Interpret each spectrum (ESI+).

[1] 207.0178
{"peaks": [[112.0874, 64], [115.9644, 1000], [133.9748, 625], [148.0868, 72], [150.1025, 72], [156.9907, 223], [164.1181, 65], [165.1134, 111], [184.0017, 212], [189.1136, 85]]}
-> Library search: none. No confident formula. Elutes at 8.4 min.

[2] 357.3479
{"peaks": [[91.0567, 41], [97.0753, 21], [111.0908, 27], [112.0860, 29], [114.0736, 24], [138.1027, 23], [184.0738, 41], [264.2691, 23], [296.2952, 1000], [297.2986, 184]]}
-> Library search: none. Candidate ion formulas, none certain: C21H45N2O2+ (score 0.16, explains 31%). Elutes at 8.1 min.

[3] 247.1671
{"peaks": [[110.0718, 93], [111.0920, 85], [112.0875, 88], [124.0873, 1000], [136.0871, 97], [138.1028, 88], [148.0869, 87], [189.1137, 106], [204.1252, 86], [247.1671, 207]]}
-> Ion formula probably C12H19N6+. This scan alone may not settle the call. Elutes at 7.9 min.

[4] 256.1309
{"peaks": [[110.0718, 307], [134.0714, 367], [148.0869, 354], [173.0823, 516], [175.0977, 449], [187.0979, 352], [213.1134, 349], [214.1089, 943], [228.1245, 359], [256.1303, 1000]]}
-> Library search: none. No confident formula. Small ions: 148.0869 C8H10N3+, 134.0714 C7H8N3+. Elutes at 8.5 min.

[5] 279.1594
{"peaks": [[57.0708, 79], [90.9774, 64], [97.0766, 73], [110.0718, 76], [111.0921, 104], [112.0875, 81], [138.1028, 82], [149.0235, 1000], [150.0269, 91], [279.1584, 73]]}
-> Likely formula C16H22O4 ([M+H]+, ion C16H23O4+). Likely class: Benzene and substituted derivatives. Elutes at 8.4 min.
Possible structures for C16H22O4 [M+H]+ (probability): Diisobutyl phthalate, CC(C)COC(=O)c1ccccc1C(=O)OCC(C)C (0.09); Octyl hydrogen phthalate, CCCCCCCCOC(=O)c1ccccc1C(=O)O (0.05); MEHP, CCCCC(CC)COC(=O)c1ccccc1C(=O)O (0.04); Dibutyl phthalate, CCCCOC(=O)c1ccccc1C(=O)OCCCC (0.03); not listed (0.79)

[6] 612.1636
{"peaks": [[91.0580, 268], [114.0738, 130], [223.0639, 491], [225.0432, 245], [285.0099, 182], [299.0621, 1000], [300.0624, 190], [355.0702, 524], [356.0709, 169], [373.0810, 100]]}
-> Likely siloxane background ion. Elutes at 8.5 min.

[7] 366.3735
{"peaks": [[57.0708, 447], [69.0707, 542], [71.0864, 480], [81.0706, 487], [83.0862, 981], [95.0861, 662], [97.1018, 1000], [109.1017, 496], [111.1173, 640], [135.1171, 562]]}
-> Likely formula C24H47NO ([M+H]+, ion C24H48NO+). Likely class: Fatty Acyls. Elutes at 8.6 min.

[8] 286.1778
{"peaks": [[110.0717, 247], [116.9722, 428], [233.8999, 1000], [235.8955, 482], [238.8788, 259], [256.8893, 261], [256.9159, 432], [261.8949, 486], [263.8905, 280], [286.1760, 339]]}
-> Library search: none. No confident formula. Small ions: 110.0717 C5H8N3+. Elutes at 8.5 min.

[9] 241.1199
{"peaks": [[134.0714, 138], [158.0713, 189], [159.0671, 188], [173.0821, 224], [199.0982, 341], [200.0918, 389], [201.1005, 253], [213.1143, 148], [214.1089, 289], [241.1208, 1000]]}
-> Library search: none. No confident formula. Mass differences fit HCN to 214.1089. Small ions: 158.0713 C9H8N3+, 134.0714 C7H8N3+. Elutes at 9.1 min.

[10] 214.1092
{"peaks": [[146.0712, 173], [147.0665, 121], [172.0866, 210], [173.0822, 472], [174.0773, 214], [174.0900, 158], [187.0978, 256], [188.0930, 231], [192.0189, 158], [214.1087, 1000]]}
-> Ion formula probably C11H12N5+. This spectrum alone may not be enough to confirm it. Elutes at 9.0 min.

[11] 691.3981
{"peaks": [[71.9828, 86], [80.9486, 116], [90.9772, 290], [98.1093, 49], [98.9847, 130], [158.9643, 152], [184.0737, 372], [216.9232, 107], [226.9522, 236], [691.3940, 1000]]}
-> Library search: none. No confident formula. Elutes at 8.6 min.

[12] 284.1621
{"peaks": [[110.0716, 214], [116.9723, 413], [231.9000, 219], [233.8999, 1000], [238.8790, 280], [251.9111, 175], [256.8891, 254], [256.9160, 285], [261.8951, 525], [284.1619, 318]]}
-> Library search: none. No confident formula. Small ions: 110.0716 C5H8N3+. Elutes at 8.5 min.

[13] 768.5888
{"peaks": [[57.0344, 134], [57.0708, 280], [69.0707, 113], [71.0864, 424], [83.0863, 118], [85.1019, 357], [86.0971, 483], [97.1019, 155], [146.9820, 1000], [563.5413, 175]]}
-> Fragments: 146.9820 C2H5NaO4P+, 86.0971 C5H12N+. Ion formula probably C42H84NNaO7P+. Likely class: Glycerophospholipids. Elutes at 8.1 min.

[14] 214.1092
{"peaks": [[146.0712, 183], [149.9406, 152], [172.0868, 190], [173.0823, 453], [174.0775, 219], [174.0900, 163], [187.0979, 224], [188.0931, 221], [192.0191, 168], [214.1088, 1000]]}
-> Ion formula probably C11H12N5+. This spectrum alone may not be enough to confirm it. Elutes at 8.3 min.

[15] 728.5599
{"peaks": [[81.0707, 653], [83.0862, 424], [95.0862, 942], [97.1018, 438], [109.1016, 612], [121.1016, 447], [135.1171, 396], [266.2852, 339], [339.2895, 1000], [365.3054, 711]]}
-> Fragments: 339.2895 C21H39O3+, 95.0862 C7H11+. Likely formula C41H78NO7P ([M+H]+, ion C41H79NO7P+). Likely class: Glycerophospholipids. Elutes at 8.1 min.

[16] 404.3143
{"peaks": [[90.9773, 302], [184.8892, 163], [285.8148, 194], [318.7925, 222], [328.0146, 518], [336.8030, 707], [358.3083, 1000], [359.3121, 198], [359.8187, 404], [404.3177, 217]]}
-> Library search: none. No confident formula. Elutes at 8.7 min.

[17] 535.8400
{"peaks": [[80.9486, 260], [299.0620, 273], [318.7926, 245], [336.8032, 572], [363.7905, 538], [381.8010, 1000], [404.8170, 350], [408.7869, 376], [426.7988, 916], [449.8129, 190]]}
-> Likely inorganic or metal-containing ion. Elutes at 7.9 min.

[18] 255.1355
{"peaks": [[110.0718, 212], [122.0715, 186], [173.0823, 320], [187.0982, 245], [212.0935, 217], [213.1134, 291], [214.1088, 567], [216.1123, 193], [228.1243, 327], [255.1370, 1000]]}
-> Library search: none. Candidate ion formulas, none certain: C13H15N6+ (score 0.74, explains 91%). Top candidate: [M+H]+ of C13H14N6. Mass differences fit HCN to 228.1243. Small ions: 122.0715 C6H8N3+. Elutes at 8.5 min.

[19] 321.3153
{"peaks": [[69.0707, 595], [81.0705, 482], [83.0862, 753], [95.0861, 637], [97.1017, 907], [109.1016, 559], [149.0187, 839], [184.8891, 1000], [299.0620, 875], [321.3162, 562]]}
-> Fragments: 97.1017 C7H13+, 95.0861 C7H11+, 83.0862 C6H11+, 69.0707 C5H9+. Composition C22H41O+; not identified further. Elutes at 8.5 min.

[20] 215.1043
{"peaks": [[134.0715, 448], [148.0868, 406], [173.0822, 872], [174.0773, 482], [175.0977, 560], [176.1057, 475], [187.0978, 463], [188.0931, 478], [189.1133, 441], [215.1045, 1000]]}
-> Ion formula probably C10H11N6+. This spectrum alone may not be enough to confirm it. Elutes at 8.5 min.

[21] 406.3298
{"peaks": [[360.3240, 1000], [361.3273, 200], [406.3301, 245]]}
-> Ion formula probably C23H45NNaO3+. This scan alone may not settle the call. Elutes at 8.7 min.
Possible structures for C23H45NO3 [M+Na]+ (probability): Serinolamide A, CCCCCCCCCCCCCC=CCCC(=O)N(C)C(CO)COC (0.21); 11-(dodecanoylamino)undecanoic acid, CCCCCCCCCCCC(=O)NCCCCCCCCCCC(=O)O (0.03); not listed (0.76)

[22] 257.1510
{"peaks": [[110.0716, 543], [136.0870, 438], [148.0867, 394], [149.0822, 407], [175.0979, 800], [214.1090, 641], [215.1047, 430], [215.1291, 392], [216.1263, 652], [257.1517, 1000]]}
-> Ion formula probably C13H17N6+. Another ion of the same compound would help confirm this. Elutes at 9.0 min.

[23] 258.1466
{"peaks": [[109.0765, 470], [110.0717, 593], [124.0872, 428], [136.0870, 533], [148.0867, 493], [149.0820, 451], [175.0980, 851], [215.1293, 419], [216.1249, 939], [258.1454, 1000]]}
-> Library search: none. Candidate ion formulas, none certain: C12H16N7+ (score 0.39, explains 95%). Small ions: 136.0870 C7H10N3+, 124.0872 C6H10N3+, 110.0717 C5H8N3+, 109.0765 C6H9N2+. Elutes at 8.5 min.

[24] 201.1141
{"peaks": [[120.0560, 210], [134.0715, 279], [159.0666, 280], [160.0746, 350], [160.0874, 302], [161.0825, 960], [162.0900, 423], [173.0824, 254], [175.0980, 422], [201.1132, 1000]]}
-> Ion formula probably C11H13N4+. This spectrum alone may not be enough to confirm it. Elutes at 8.7 min.

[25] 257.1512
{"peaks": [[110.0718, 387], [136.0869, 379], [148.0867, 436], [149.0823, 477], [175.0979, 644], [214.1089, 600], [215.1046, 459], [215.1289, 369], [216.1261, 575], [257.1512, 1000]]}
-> Ion formula probably C13H17N6+. Another ion of the same compound would help confirm this. Elutes at 8.5 min.

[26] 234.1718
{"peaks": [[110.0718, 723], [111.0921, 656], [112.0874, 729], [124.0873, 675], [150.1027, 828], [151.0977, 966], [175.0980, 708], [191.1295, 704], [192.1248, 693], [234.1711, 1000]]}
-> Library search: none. Candidate ion formulas, none certain: C12H20N5+ (score 0.60, explains 95%). Mass differences fit C3H6 to 192.1248, C3H9N to 175.0980. Small ions: 150.1027 C8H12N3+, 124.0873 C6H10N3+, 111.0921 C6H11N2+. Elutes at 8.1 min.

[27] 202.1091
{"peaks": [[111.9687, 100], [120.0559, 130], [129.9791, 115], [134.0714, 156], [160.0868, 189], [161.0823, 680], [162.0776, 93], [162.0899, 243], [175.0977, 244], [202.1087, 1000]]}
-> Ion formula probably C10H12N5+. This spectrum alone may not be enough to confirm it. Elutes at 8.4 min.

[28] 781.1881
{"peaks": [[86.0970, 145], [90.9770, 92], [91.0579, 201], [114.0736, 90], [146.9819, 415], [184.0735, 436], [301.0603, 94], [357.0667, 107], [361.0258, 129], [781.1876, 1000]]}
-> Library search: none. No confident formula. Small ions: 86.0970 C5H12N+. Elutes at 8.9 min.

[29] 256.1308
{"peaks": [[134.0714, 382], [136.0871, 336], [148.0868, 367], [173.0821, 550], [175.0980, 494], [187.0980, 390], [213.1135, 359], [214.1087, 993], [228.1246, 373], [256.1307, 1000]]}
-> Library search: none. No confident formula. Small ions: 148.0868 C8H10N3+, 136.0871 C7H10N3+, 134.0714 C7H8N3+. Elutes at 9.0 min.

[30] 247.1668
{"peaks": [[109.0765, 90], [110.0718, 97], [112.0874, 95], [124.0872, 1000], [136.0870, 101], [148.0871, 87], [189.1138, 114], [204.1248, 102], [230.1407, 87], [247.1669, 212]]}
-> Ion formula probably C12H19N6+. Elutes at 8.4 min.

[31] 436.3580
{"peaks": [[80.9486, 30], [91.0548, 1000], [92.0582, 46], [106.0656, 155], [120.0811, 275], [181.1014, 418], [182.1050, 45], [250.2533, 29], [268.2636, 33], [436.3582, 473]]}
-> Tentatively N,N-dibenzylhexadecanamide, CCCCCCCCCCCCCCCC(=O)N(Cc1ccccc1)Cc1ccccc1 or a related isomer (C30H45NO, [M+H]+). Elutes at 8.5 min.
Possible structures for C30H45NO [M+H]+ (probability): N,N-dibenzylhexadecanamide, CCCCCCCCCCCCCCCC(=O)N(Cc1ccccc1)Cc1ccccc1 (0.66); not listed (0.34)

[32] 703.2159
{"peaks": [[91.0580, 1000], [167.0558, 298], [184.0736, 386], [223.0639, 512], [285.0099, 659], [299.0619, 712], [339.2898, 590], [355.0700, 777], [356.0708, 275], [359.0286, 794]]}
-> Likely siloxane background ion. Elutes at 8.0 min.

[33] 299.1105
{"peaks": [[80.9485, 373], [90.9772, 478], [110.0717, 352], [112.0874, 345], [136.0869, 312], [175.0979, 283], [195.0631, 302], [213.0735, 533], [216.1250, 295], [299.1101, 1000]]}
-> Likely formula C12H20O7 ([M+Na]+, ion C12H20NaO7+). Elutes at 8.3 min.

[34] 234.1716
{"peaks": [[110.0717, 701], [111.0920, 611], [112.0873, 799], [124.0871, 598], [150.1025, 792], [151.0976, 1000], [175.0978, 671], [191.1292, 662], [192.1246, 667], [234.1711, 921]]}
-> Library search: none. Candidate ion formulas, none certain: C12H20N5+ (score 0.66, explains 91%). Assuming C12H20N5+: fragment formulas: 151.0976 C7H11N4+, 112.0873 C5H10N3+. Mass differences fit C3H6 to 192.1246, C3H9N to 175.0978. Elutes at 8.5 min.

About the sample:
Organism: Mus musculus
Mass spectrometer: Q Exactive Plus
Treatment: acetamiprid
Material: cells
Strain: Neuro-2a
Study: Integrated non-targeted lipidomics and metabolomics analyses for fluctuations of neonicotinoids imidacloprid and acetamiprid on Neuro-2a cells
Tags: imidacloprid, acetamiprid, Neuro-2a cells, lipidomics, metabolomics
